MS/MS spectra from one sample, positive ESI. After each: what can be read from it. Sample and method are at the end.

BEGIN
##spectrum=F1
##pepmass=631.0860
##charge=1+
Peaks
96.081  9%;
122.060  9%;
265.047  7% [C14H10NaO4+];
273.075  27%;
293.041  20%;
294.049  98%;
295.056  32%;
309.036  9%;
310.044  100%;
311.050  21%;
325.013  22%;
343.024  19%;
613.080  12%;
631.087  31% [C30H24NaO12S+ precursor]
END
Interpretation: Likely formula C30H24O12S ([M+Na]+, ion C30H24NaO12S+). tR 4.9 min.

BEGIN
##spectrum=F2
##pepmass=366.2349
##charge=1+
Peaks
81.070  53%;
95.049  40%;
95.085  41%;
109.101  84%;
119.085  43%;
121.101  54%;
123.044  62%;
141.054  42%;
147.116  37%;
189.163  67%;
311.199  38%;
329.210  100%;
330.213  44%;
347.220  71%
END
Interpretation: Likely formula C21H32O5 ([M+H]+, ion C21H33O5+). What was isolated is the M+1 isotope of that ion. tR 5.0 min.

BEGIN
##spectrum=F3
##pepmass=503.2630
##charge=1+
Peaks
81.070  59% [C6H9+];
83.085  37% [C6H11+];
95.085  100% [C7H11+];
107.085  84% [C8H11+];
109.101  36% [C8H13+];
121.101  62%;
123.116  77% [C9H15+];
133.101  42% [C10H13+];
145.101  42% [C11H13+];
163.111  48% [C11H15O+];
181.049  44% [C9H9O4+];
233.189  52% [C16H25O+];
467.238  55%;
485.246  40%
END
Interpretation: Best ion formula, uncertain: C28H39O8+. tR 5.1 min.

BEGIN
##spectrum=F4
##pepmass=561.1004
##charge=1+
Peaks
243.065  16% [C14H11O4+];
273.075  18% [C15H13O5+];
453.095  20% [C27H17O7+];
469.089  16%;
471.105  13% [C27H19O8+ (C2H2O4 lost)];
481.089  15% [C28H17O8+ (CH4O4 lost)];
497.085  42% [C28H17O9+ (CH2O2 + H2O lost)];
499.101  34% [C28H19O9+ (CH2O3 lost)];
507.070  18% [C29H15O9+ (3 H2O lost)];
517.112  83% [C28H21O10+ (CO2 lost)];
525.079  34% [C29H17O10+ (2 H2O lost)];
543.087  100%;
544.091  17%;
561.099  33% [C29H21O12+ precursor]
END
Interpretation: Likely formula C29H20O12 ([M+H]+, ion C29H21O12+). tR 4.9 min.

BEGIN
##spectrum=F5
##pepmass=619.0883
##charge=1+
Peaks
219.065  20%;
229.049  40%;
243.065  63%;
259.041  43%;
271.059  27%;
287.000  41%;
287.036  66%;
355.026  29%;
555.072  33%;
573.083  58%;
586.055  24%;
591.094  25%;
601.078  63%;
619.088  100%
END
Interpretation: Losses from the precursor: H2O to 601.078, CO to 591.094, CH2O2 to 573.083, CH2O2 + H2O to 555.072. tR 5.1 min.

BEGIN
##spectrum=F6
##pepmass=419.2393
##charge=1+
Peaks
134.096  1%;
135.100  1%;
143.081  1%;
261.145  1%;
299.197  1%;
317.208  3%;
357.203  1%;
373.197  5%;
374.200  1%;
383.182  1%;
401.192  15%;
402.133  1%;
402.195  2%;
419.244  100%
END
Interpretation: Losses from the precursor: C2H6O to 373.197. Small ions: 143.081 C6H11N2O2+, 134.096 C9H12N+. tR 5.0 min.

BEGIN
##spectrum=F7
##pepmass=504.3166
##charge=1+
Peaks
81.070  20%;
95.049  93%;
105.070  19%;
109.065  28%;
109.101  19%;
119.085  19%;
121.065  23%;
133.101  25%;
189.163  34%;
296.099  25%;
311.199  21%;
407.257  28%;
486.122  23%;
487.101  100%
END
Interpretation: Small ions: 133.101 C10H13+, 121.065 C8H9O+, 119.085 C9H11+, 109.101 C8H13+, 109.065 C7H9O+, 105.070 C8H9+, 95.049 C6H7O+, 81.070 C6H9+. tR 4.9 min.

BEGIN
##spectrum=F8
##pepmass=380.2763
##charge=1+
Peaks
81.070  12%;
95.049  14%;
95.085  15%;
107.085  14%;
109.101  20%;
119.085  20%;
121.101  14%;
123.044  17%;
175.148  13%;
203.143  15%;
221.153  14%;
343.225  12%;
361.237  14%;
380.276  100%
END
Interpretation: Small ions: 123.044 C7H7O2+, 119.085 C9H11+, 109.101 C8H13+, 107.085 C8H11+, 95.085 C7H11+, 95.049 C6H7O+, 81.070 C6H9+. tR 5.1 min.

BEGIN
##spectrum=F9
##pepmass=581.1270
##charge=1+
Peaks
167.081  17%;
231.065  9% [C13H11O4+];
243.065  100% [C14H11O4+];
244.068  8%;
245.044  12% [C13H9O5+];
247.060  10% [C13H11O5+];
249.039  8% [C12H9O6+];
257.044  10% [C14H9O5+];
261.075  12% [C14H13O5+];
271.059  40% [C15H11O5+];
272.065  7%;
273.075  15% [C15H13O5+];
275.055  34% [C14H11O6+];
293.065  23% [C14H13O7+]
END
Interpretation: Best ion formula, uncertain: C29H25O13+. tR 5.0 min.

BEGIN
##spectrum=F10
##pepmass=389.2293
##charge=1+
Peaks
81.070  2% [C6H9+];
107.085  2% [C8H11+];
109.101  2% [C8H13+];
119.085  2% [C9H11+];
123.044  4% [C7H7O2+];
133.101  2% [C10H13+];
182.044  5%;
189.163  2% [C14H21+];
249.183  2%;
311.199  2% [C21H27O2+ (H7NaO3 lost)];
330.169  11%;
357.129  2%;
371.221  2%;
389.229  100% [C21H34NaO5+ precursor]
END
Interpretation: Likely formula C21H34O5 ([M+Na]+, ion C21H34NaO5+). This scan alone may not settle the call. tR 4.9 min.

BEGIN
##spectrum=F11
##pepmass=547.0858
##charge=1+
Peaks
217.049  9% [C12H9O4+];
219.065  6% [C12H11O4+];
231.065  7% [C13H11O4+];
243.064  17% [C14H11O4+];
247.059  8% [C13H11O5+];
271.059  6% [C15H11O5+];
272.067  30% [C15H12O5+•];
273.039  21% [C14H9O6+];
273.075  48%;
275.055  29% [C14H11O6+];
485.122  45%;
486.127  7%;
529.116  12%;
547.085  100% [C28H19O12+ precursor]
END
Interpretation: Likely formula C28H18O12 ([M+H]+, ion C28H19O12+). tR 5.0 min.
Structure candidates for C28H18O12 [M+H]+, most likely first: Verrulactone B, COc1cc(O)c2c(=O)oc3c(-c4c(O)c(O)cc5oc(=O)c6c(O)cc(OC)cc6c45)c(O)c(O)cc3c2c1 (14%); Ustilaginoidin C, O=c1cc(CO)oc2cc3c(-c4c(O)cc(O)c5c(O)c6c(=O)cc(CO)oc6cc45)c(O)cc(O)c3c(O)c12 (5%); something else (81%)

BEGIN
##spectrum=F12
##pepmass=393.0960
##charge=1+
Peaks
109.101  10%;
119.085  9%;
123.044  9% [C7H7O2+];
203.143  10%;
231.137  8%;
287.069  61% [C19H11O3+];
315.064  100% [C20H11O4+ (C2H6O3 lost)];
316.070  30%;
333.075  91% [C20H13O5+ (C2H4O2 lost)];
334.078  12%;
357.075  14% [C22H13O5+ (2 H2O lost)];
375.085  74% [C22H15O6+ (H2O lost)];
376.088  12%;
393.096  48% [C22H17O7+ precursor]
END
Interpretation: Likely formula C22H16O7 ([M+H]+, ion C22H17O7+). tR 4.9 min.

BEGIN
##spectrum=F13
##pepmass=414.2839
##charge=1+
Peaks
58.065  100%;
133.101  18% [C10H13+];
171.149  28%;
193.047  18%;
199.144  21%;
203.143  21% [C14H19O+];
221.153  24% [C14H21O2+];
256.180  27%;
275.161  18%;
287.200  21% [C19H27O2+];
312.170  67%;
330.180  18%;
361.237  35% [C22H33O4+ (2 H2O + NH3 lost)];
379.248  45% [C22H35O5+ (H2O + NH3 lost)]
END
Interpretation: Best ion formula, uncertain: C22H40NO6+. tR 5.0 min.

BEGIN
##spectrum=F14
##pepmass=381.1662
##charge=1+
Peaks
81.070  5% [C6H9+];
95.049  5% [C6H7O+];
95.085  5% [C7H11+];
107.085  5% [C8H11+];
109.101  6% [C8H13+];
119.085  5% [C9H11+];
121.101  6%;
123.044  8% [C7H7O2+];
133.101  5% [C10H13+];
147.117  4% [C11H15+];
241.119  88% [C14H18NaO2+];
242.123  8%;
362.240  5%;
381.166  100% [C21H26NaO5+ precursor]
END
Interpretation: Likely formula C21H26O5 ([M+Na]+, ion C21H26NaO5+). tR 5.0 min.

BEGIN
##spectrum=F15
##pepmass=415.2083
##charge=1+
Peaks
58.065  16%;
152.034  3%;
168.101  4%;
171.149  4%;
188.055  5%;
193.047  9% [C8H10NaO4+];
199.144  4%;
245.150  5% [C14H22NaO2+];
256.180  3%;
267.170  4%;
295.165  3%;
312.170  10% [C18H25NaO3+•];
379.248  3%;
415.208  100% [C22H32NaO6+ precursor]
END
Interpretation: Likely formula C22H32O6 ([M+Na]+, ion C22H32NaO6+). This scan alone may not settle the call. tR 5.1 min.

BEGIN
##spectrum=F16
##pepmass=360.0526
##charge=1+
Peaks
95.049  4%;
109.101  6%;
123.044  6% [C7H7O2+];
145.101  5%;
147.116  3%;
187.148  5%;
301.143  3%;
314.047  3%;
342.042  100% [C17H12NO5S+ (H2O lost)];
343.045  12%;
360.053  43% [C17H14NO6S+ precursor]
END
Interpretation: Likely formula C17H13NO6S ([M+H]+, ion C17H14NO6S+). tR 4.9 min.

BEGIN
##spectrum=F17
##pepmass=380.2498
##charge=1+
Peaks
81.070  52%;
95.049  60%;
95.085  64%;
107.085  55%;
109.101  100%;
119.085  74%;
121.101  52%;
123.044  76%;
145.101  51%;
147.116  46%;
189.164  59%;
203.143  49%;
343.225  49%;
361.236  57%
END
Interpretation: Composition C22H35O5+; not identified further. What was isolated is the M+1 isotope of that ion. tR 5.1 min.

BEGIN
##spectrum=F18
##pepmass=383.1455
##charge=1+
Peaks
81.071  2%;
95.087  2%;
107.087  2%;
109.103  2%;
216.039  5%;
242.123  2%;
243.135  9% [C14H20NaO2+];
323.124  49% [C18H20NaO4+ (C2H4O2 lost)];
324.128  6%;
383.144  100% [C20H24NaO6+ precursor]
END
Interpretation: Likely formula C20H24O6 ([M+Na]+, ion C20H24NaO6+). This scan alone may not settle the call. tR 5.0 min.

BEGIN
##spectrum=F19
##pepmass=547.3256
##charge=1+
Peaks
81.070  12% [C6H9+];
85.028  12% [C4H5O2+];
95.085  16% [C7H11+];
107.085  16% [C8H11+];
109.101  12% [C8H13+];
119.085  12% [C9H11+];
121.101  13%;
135.117  17% [C10H15+];
147.117  14% [C11H15+];
349.252  14% [C25H33O+];
367.262  37% [C25H35O2+];
385.273  100% [C25H37O3+];
386.276  14%;
425.268  13% [C27H37O4+]
END
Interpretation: Likely formula C31H46O8 ([M+H]+, ion C31H47O8+). tR 4.9 min.

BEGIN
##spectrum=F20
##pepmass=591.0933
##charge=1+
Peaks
219.065  20% [C12H11O4+];
235.060  17% [C12H11O5+];
243.065  34% [C14H11O4+];
260.049  52% [C14H12O3S+•];
271.059  25% [C15H11O5+];
272.067  68% [C15H12O5+•];
273.075  71% [C15H13O5+];
275.036  100% [C14H11O4S+];
288.062  22% [C15H12O6+•];
301.037  20% [C12H13O7S+];
303.031  48% [C15H11O5S+];
304.038  17%;
305.043  20%;
573.083  28% [C30H21O10S+ (H2O lost)]
END
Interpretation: Best ion formula, uncertain: C30H23O11S+. tR 5.0 min.

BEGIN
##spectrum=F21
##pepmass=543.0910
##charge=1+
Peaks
175.038  10% [C10H7O3+];
203.033  54% [C11H7O4+];
245.044  100% [C13H9O5+];
246.047  8%;
297.038  12% [C16H9O6+];
298.046  13% [C16H10O6+•];
299.053  6% [C16H11O6+];
325.033  28% [C17H9O7+];
455.075  11% [C26H15O8+ (C3H4O3 lost)];
483.069  6% [C27H15O9+ (C2H4O2 lost)];
497.086  6% [C28H17O9+ (CH2O2 lost)];
515.096  5% [C28H19O10+ (CO lost)];
525.080  7% [C29H17O10+ (H2O lost)];
543.090  11% [C29H19O11+ precursor]
END
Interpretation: Likely formula C29H18O11 ([M+H]+, ion C29H19O11+). tR 5.1 min.

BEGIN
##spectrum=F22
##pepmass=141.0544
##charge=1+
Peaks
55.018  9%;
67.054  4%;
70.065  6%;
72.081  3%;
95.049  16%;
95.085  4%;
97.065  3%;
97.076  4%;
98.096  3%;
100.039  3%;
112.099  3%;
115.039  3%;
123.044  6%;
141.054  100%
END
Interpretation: Losses from the precursor: H2O to 123.044, CO2 to 97.065, CH2O2 to 95.049, C2H2O3 to 67.054. Small ions: 123.044 C7H7O2+, 115.039 C5H7O3+, 100.039 C4H6NO2+, 97.065 C6H9O+, 95.049 C6H7O+, 67.054 C5H7+, 55.018 C3H3O+. tR 4.9 min.

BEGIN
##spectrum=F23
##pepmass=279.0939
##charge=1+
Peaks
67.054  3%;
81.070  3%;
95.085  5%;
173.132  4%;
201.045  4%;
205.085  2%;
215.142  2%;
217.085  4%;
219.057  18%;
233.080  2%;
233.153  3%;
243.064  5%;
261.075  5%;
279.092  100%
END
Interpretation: Small ions: 95.085 C7H11+, 81.070 C6H9+, 67.054 C5H7+. tR 5.0 min.

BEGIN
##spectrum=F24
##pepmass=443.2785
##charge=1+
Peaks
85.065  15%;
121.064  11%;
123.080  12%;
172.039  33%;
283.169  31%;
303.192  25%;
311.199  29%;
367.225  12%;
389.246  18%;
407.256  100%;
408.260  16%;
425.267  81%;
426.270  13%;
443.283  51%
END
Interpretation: Losses from the precursor: 2 H2O to 407.256, 3 H2O to 389.246. Small ions: 123.080 C8H11O+, 121.064 C8H9O+, 85.065 C5H9O+. tR 4.9 min.

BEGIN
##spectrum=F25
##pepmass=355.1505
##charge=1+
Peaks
177.052  47% [C8H10NaO3+];
178.055  2%;
201.088  53% [C11H14NaO2+];
202.092  4%;
257.044  5%;
312.086  3%;
355.151  100% [C19H24NaO5+ precursor]
END
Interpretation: Likely formula C19H24O5 ([M+Na]+, ion C19H24NaO5+). tR 4.9 min.

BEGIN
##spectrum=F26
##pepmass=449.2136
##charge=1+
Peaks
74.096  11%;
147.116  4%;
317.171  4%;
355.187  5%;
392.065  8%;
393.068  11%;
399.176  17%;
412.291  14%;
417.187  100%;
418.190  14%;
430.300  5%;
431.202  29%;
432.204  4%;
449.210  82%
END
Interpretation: Losses from the precursor: CH4O to 417.187. Small ions: 74.096 C4H12N+. tR 5.0 min.

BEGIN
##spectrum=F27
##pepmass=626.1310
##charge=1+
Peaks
243.065  22% [C14H11O4+];
247.041  7%;
271.060  21% [C15H11O5+];
272.067  22% [C15H12O5+•];
273.075  42% [C15H13O5+];
275.037  87% [C14H11O4S+];
276.040  7%;
289.070  37% [C15H13O6+];
303.031  100% [C15H11O5S+];
304.036  10%;
362.138  10% [C22H20NO4+];
468.216  21%;
591.093  10% [C30H23O11S+ (H2O + NH3 lost)];
608.262  12%
END
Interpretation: Best ion formula, uncertain: C30H28NO12S+. tR 4.9 min.

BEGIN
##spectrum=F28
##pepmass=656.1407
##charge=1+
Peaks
213.054  40% [C13H9O3+];
243.065  13% [C14H11O4+];
247.041  18% [C13H11O3S+];
259.060  16% [C14H11O5+];
269.044  100% [C15H9O5+];
275.036  22% [C14H11O4S+];
287.054  43% [C15H11O6+];
301.070  10% [C16H13O6+];
303.031  36% [C15H11O5S+];
305.065  75% [C15H13O7+];
319.080  15% [C16H15O7+];
596.261  13%;
603.094  11% [C31H23O11S+ (2 H2O + NH3 lost)];
621.103  10% [C31H25O12S+ (H2O + NH3 lost)]
END
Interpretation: Likely formula C31H26O13S ([M+NH4]+, ion C31H30NO13S+). tR 5.1 min.

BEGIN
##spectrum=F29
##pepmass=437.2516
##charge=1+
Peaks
81.070  26% [C6H9+];
93.070  21% [C7H9+];
95.049  39% [C6H7O+];
109.101  23% [C8H13+];
119.085  22% [C9H11+];
121.065  26% [C8H9O+];
133.101  37% [C10H13+];
147.116  23% [C11H15+];
189.163  30% [C14H21+];
299.069  33%;
316.072  26%;
401.192  59%;
419.202  92%;
437.253  100% [C24H37O7+ precursor]
END
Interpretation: Likely formula C24H36O7 ([M+H]+, ion C24H37O7+). This ion alone may not settle the call. tR 4.9 min.

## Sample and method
Organism: Alternaria
Acquired on: Q Exactive
Sample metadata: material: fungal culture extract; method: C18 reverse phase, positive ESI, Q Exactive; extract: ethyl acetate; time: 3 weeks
Data set: Chemical and Genetic Fungal Diversity
